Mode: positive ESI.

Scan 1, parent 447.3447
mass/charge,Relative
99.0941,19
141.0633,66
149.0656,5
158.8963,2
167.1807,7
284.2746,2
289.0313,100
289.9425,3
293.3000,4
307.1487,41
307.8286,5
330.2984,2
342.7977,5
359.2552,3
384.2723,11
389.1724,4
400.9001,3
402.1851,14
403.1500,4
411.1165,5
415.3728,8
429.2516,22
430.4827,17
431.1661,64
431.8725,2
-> Ion formula probably C28H47O4+. A better scan would help confirm this. Some main peaks are unassigned, so the spectrum may be mixed. Eluted at 5.2 min.

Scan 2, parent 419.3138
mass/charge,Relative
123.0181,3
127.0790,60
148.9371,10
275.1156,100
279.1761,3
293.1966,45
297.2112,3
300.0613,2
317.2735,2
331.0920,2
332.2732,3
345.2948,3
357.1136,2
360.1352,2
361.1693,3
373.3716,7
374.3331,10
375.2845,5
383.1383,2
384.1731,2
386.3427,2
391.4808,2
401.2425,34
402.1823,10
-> Ion formula probably C26H43O4+. A better scan would help confirm this. Some main peaks are unassigned, so the spectrum may be mixed. Eluted at 5.2 min.

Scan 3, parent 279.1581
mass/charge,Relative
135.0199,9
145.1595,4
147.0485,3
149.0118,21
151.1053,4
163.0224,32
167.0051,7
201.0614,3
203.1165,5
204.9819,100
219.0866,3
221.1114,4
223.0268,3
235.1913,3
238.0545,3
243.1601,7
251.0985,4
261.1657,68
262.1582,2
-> Ion formula C16H23O4+; adduct and structure open. A better scan would help confirm this. Some main peaks are unassigned, so the spectrum may be mixed. Eluted at 5.3 min.

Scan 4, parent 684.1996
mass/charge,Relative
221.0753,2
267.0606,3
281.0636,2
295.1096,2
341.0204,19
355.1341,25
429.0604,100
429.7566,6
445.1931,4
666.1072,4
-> Likely siloxane background ion. A better scan would help confirm this. Eluted at 5.3 min.

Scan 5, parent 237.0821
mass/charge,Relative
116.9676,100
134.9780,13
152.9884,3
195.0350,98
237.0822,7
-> Probably not a sample metabolite as such: calcium adduct ion, CaC8H21O3S+. Eluted at 5.4 min.

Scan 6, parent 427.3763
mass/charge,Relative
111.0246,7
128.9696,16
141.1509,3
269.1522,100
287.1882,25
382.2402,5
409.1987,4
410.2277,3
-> Ion formula C26H51O4+; adduct and structure open. A better scan would help confirm this. Some main peaks are unassigned, so the spectrum may be mixed. Eluted at 5.4 min.

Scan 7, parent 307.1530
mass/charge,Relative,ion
91.8656,5,
99.0438,11,C5H7O2+
113.0593,100,C6H9O2+
121.0280,11,C7H5O2+
124.9579,4,
137.1346,4,
141.0541,15,C7H9O3+
151.0745,6,C9H11O2+
159.0806,6,C11H11O+
159.1139,6,
171.1647,4,
173.0929,8,
201.0905,17,C13H13O2+
207.1004,12,C12H15O3+
215.1051,7,C14H15O2+ (C3H8O3 lost)
233.1171,14,C14H17O3+ (C3H6O2 lost)
275.1268,70,C16H19O4+ (CH4O lost)
289.0683,9,
296.7861,6,
-> Ion formula probably C17H23O5+. Eluted at 5.4 min.

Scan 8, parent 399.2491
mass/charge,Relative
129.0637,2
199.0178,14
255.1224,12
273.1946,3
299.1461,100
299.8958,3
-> Ion formula C18H40O7P+; adduct and structure open. A better scan would help confirm this. Some main peaks are unassigned, so the spectrum may be mixed. Eluted at 5.5 min.

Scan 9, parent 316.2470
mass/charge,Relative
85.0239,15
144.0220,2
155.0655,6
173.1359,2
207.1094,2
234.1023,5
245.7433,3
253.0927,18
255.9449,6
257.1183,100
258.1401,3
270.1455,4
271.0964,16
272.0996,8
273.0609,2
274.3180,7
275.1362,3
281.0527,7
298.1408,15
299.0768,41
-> Ion formula C17H34NO4+; adduct and structure open. A better scan would help confirm this. Some main peaks are unassigned, so the spectrum may be mixed. Eluted at 5.5 min.

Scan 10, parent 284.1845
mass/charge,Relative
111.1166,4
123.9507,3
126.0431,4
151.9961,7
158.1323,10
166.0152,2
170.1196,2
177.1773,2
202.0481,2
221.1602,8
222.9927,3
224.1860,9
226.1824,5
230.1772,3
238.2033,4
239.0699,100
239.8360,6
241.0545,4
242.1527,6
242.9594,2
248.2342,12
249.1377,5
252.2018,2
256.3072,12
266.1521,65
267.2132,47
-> Ion formula probably C15H26NO4+. A better scan would help confirm this. Some main peaks are unassigned, so the spectrum may be mixed. Eluted at 5.6 min.

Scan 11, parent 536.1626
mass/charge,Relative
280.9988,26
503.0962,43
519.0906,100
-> Likely siloxane background ion. A better scan would help confirm this. Eluted at 5.6 min.

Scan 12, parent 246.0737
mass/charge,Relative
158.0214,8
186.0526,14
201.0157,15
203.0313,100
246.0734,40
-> Mass differences fit C2H7N to 201.0157, C2H4O2 to 186.0526. Eluted at 5.7 min.

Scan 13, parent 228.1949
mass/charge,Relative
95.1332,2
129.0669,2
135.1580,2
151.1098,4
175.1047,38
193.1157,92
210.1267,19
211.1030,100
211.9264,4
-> Ion formula probably C13H26NO2+. A better scan would help confirm this. Some main peaks are unassigned, so the spectrum may be mixed. Eluted at 5.9 min.

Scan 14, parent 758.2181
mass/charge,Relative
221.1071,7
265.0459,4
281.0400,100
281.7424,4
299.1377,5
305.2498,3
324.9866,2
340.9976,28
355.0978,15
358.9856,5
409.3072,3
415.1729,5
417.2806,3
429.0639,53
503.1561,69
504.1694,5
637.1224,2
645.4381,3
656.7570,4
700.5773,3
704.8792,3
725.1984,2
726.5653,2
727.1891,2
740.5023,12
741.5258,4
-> Likely siloxane background ion. A better scan would help confirm this. Eluted at 6.0 min.

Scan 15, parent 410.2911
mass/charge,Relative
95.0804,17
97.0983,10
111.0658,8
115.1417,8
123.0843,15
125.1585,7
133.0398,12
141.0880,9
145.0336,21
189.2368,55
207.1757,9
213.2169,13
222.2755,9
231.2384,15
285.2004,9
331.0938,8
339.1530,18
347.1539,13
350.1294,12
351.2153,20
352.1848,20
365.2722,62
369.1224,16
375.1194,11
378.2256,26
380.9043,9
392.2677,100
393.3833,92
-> Mass differences fit CH3NO to 365.2722. Small ions: 111.0658 C4H7N4+. Eluted at 6.1 min.

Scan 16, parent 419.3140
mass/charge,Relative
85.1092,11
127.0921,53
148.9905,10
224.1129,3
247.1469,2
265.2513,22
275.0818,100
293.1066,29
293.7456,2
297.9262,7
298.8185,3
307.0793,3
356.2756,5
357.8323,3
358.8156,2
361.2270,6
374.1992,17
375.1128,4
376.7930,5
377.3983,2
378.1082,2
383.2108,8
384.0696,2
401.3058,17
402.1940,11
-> Ion formula probably C26H43O4+. Some main peaks are unassigned, so the spectrum may be mixed. Eluted at 6.3 min.

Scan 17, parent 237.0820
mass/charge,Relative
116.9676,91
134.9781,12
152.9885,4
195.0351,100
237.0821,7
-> Probably not a sample metabolite as such: calcium adduct ion, CaC8H21O3S+. Eluted at 6.3 min.

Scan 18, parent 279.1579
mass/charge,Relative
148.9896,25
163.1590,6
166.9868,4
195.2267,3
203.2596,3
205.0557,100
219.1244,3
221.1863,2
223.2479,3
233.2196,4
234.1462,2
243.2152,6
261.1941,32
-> Ion formula C16H23O4+; adduct and structure open. A better scan would help confirm this. Some main peaks are unassigned, so the spectrum may be mixed. Eluted at 6.4 min.

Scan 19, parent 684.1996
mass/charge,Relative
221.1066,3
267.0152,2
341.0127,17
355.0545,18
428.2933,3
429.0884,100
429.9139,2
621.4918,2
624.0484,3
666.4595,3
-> Likely siloxane background ion. A better scan would help confirm this. Eluted at 6.5 min.

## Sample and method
Sample origin: Mus musculus
Instrument: LTQ Orbitrap Velos Pro
This injection: material: lung; time: 2 days; method: lipidomics LC-MS/MS positive mode, LTQ Orbitrap Velos Pro
Dataset: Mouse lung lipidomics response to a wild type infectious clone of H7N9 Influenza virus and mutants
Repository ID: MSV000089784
